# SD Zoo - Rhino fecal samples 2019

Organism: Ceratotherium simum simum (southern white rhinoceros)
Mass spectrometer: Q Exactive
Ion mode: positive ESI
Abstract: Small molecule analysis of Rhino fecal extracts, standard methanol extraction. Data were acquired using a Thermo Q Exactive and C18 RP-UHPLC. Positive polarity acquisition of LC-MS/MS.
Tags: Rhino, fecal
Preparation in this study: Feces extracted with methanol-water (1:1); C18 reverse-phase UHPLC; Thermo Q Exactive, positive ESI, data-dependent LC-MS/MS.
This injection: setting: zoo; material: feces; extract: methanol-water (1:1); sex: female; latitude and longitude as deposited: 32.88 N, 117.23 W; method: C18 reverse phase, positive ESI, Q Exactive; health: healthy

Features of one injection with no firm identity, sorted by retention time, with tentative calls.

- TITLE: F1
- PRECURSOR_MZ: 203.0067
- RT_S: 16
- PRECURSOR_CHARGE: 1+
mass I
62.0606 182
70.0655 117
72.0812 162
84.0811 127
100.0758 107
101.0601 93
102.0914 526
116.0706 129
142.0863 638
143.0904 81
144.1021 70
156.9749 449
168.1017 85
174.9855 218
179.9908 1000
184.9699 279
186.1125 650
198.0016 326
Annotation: Likely inorganic or metal-containing ion. A better scan would help confirm this. (p = 0.78)

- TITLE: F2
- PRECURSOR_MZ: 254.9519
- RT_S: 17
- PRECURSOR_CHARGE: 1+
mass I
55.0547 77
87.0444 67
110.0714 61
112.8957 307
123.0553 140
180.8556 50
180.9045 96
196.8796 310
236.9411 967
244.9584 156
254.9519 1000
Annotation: Likely inorganic or metal-containing ion. (p = 0.80)

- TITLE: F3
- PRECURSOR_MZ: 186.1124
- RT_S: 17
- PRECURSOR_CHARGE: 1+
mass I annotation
70.0655 51 C4H8N+ (C5H8O3 lost)
84.0810 104 C5H10N+ (C4H6O3 lost)
116.0707 50 C5H10NO2+ (C4H6O lost)
124.0755 20 C7H10NO+ (C2H6O2 lost)
126.0916 66 C7H12NO+ (C2H4O2 lost)
138.0547 24 C7H8NO2+ (C2H8O lost)
139.0866 23
140.0708 43 C7H10NO2+ (C2H6O lost)
140.1072 47 C8H14NO+ (CH2O2 lost)
142.0864 35 C7H12NO2+ (C2H4O lost)
157.9756 84
158.9723 81
168.0652 32
168.1021 132 C9H14NO2+ (H2O lost)
169.0971 26
175.9860 53
176.9829 52
186.1123 1000 C9H16NO3+ (precursor)
Annotation: C9H16NO3+; most likely C9H15NO3 as [M+H]+. No structure assigned. (p = 0.78)

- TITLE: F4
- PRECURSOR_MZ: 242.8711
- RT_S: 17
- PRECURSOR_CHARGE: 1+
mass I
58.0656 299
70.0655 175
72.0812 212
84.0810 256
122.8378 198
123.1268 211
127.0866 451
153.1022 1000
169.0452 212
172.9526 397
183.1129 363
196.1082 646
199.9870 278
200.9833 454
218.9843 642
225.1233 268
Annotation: Unknown.

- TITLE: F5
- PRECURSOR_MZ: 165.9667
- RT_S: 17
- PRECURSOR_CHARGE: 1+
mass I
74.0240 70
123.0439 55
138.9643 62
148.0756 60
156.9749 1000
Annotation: Unassigned.

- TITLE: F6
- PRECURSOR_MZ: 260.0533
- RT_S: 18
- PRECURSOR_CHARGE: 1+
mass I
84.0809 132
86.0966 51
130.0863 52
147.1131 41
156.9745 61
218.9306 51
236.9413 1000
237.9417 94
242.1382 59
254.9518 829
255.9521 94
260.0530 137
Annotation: Best ion formula, uncertain: C8H15KNO6+. This ion alone may not settle the call. Much of the strong signal is not assigned to this ion.

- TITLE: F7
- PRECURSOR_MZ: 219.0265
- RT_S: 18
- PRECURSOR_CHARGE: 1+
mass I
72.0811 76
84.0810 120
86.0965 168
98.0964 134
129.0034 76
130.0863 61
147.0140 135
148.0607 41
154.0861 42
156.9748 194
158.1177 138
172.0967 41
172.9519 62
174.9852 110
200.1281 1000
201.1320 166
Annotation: No annotation.

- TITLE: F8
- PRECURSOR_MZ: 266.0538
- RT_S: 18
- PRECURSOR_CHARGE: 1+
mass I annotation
55.0547 90 C4H7+
70.0655 76 C4H8N+ (C5H5KN2O4 lost)
84.0811 152 C5H10N+ (C4H3KN2O4 lost)
98.9753 76
101.0598 160 C5H9O2+ (C4H4KN3O2 lost)
104.1070 143
110.0904 80
116.0708 154 C5H10NO2+ (C4H3KN2O2 lost)
122.0712 162 C6H8N3+ (C3H5KO4 lost)
134.0323 106
150.0063 79 C4H5KN3O+ (C5H8O3 lost)
150.0551 1000 C8H8NO2+ (CH5KN2O2 lost)
154.9416 82
172.9520 120
230.1019 80
242.9600 305
248.1125 90
266.0545 114 C9H13KN3O4+ (precursor)
Annotation: Tentatively Deoxycytidine, N=c1ccn(C2CC(O)C(CO)O2)c(O)n1 (C9H13N3O4, [M+K]+). (p = 0.56).
Ranked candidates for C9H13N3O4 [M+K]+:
56% Deoxycytidine, N=c1ccn(C2CC(O)C(CO)O2)c(O)n1
44% none of these

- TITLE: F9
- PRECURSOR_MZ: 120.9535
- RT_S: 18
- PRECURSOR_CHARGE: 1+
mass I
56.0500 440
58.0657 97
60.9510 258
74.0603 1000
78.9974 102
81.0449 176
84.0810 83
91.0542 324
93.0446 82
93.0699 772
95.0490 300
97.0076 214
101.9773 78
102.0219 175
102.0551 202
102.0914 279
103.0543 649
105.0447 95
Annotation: No confident match or formula.

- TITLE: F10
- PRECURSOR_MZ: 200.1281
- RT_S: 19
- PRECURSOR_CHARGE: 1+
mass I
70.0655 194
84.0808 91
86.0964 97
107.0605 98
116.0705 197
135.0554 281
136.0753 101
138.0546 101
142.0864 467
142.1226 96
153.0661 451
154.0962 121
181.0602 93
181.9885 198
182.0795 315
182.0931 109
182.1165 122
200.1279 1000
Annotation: Best ion formula, uncertain: C10H18NO3+.

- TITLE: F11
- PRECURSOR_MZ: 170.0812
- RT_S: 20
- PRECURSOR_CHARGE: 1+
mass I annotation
134.0601 247 C8H8NO+ (2 H2O lost)
152.0707 1000 C8H10NO2+ (H2O lost)
170.0810 301 C8H12NO3+ (precursor)
Annotation: [M+H]+ of C8H11NO3, probably pyridoxine, Cc1ncc(CO)c(CO)c1O. Likely class: Pyridines and derivatives. (p = 0.80).
Ranked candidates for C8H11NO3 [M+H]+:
80% pyridoxine, Cc1ncc(CO)c(CO)c1O
20% none of these

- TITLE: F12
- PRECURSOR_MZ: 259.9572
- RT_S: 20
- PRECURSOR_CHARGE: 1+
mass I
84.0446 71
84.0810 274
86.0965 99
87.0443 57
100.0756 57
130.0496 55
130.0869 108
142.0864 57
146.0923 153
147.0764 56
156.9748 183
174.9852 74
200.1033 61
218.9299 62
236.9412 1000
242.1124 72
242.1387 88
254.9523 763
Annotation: Unknown.

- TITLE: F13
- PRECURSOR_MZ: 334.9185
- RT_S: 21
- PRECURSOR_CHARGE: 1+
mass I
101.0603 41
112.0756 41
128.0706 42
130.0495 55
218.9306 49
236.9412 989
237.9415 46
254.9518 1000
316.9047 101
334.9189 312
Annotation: Likely inorganic or metal-containing ion. (p = 0.80)

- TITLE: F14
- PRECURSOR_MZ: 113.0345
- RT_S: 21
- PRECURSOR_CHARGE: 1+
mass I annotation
68.0499 16
69.0449 17 C3H5N2+ (CO2 lost)
70.0291 355 C3H4NO+ (HNCO lost)
70.0655 38
71.9405 22
72.9375 400
90.9478 141
95.0241 85 C4H3N2O+ (H2O lost)
95.0605 17
96.0081 226 C4H2NO2+ (NH3 lost)
100.0243 23
107.0008 23
108.9582 22
113.0346 1000 C4H5N2O2+ (precursor)
Annotation: [M+H]+ of C4H4N2O2, probably Uracil, O=c1cc[nH]c(=O)[nH]1. Likely class: Diazines. (p = 0.78).
Ranked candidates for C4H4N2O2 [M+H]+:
78% Uracil, O=c1cc[nH]c(=O)[nH]1
22% none of these

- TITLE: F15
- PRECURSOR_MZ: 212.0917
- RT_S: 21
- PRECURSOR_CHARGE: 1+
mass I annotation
70.0655 107 C4H8N+ (C6H6O4 lost)
87.0443 122 C4H7O2+ (C6H7NO2 lost)
96.0444 67 C5H6NO+ (C5H8O3 lost)
108.0444 68 C6H6NO+ (C4H8O3 lost)
110.0715 62
126.0551 101 C6H8NO2+ (C4H6O2 lost)
152.0706 113 C8H10NO2+ (C2H4O2 lost)
166.0859 118 C9H12NO2+ (CH2O2 lost)
176.0706 51 C10H10NO2+ (2 H2O lost)
188.9247 89
193.9296 120
194.0811 1000 C10H12NO3+ (H2O lost)
195.0829 58
212.0913 706 C10H14NO4+ (precursor)
Annotation: C10H14NO4+; most likely C10H13NO4 as [M+H]+. No structure assigned. (p = 0.89).
Ranked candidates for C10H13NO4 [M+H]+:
31% 4-[2-formyl-5-(hydroxymethyl)pyrrol-1-yl]butanoic acid, O=Cc1ccc(CO)n1CCCC(=O)O
69% none of these
